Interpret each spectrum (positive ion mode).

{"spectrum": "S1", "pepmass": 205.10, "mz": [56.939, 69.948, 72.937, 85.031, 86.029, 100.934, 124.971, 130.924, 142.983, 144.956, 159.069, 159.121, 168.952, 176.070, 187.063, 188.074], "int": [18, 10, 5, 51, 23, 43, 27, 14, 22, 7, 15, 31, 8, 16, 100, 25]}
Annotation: Likely inorganic or metal-containing ion. A better scan would help confirm this. Confidence 0.78. RT = 118 s

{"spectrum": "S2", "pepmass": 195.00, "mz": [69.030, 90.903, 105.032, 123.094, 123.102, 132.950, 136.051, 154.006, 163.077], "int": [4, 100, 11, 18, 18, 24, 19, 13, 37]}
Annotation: Likely inorganic or metal-containing ion. Confidence 0.80. RT = 119 s

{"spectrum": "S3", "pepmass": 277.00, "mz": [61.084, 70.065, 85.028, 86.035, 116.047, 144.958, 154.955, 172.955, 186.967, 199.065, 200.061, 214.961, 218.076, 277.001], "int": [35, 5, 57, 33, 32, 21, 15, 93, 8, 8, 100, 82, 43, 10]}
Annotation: Likely inorganic or metal-containing ion. A better scan would help confirm this. Confidence 0.78. The spectrum may be mixed. RT = 118 s

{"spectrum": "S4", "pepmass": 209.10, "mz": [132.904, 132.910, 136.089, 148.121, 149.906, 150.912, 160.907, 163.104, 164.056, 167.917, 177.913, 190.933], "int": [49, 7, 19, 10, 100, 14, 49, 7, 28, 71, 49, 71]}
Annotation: Likely inorganic or metal-containing ion. Confidence 0.80. The spectrum may be mixed. RT = 119 s

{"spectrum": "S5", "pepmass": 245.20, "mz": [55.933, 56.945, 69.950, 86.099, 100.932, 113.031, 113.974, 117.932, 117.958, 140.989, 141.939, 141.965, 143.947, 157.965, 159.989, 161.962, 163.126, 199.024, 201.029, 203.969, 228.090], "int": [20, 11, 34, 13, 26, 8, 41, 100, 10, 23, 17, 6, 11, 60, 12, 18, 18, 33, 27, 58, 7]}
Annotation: Likely inorganic or metal-containing ion. A better scan would help confirm this. Confidence 0.78. RT = 119 s

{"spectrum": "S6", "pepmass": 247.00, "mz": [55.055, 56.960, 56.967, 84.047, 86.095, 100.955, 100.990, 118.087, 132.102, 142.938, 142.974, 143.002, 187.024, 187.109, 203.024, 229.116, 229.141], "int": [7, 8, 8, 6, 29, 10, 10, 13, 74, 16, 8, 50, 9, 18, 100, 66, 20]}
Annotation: Likely inorganic or metal-containing ion. A better scan would help confirm this. Confidence 0.78. RT = 119 s

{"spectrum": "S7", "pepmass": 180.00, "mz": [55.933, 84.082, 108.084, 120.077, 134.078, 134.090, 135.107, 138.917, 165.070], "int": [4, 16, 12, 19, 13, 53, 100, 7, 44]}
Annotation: Likely inorganic or metal-containing ion. A better scan would help confirm this. Confidence 0.78. RT = 119 s

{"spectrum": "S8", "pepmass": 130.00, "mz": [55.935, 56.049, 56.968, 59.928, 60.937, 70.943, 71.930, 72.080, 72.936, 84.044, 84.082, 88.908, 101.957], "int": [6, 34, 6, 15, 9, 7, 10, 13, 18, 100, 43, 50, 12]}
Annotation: Likely inorganic or metal-containing ion. A better scan would help confirm this. Confidence 0.78. RT = 118 s

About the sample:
Sample origin: Mus musculus
Acquired on: ABI Sciex 5600 TripleTOF
Material: serum
Genotype: Ahr heterozygous (Ahr+/-)
Treatment: none (chow diet)
Sample: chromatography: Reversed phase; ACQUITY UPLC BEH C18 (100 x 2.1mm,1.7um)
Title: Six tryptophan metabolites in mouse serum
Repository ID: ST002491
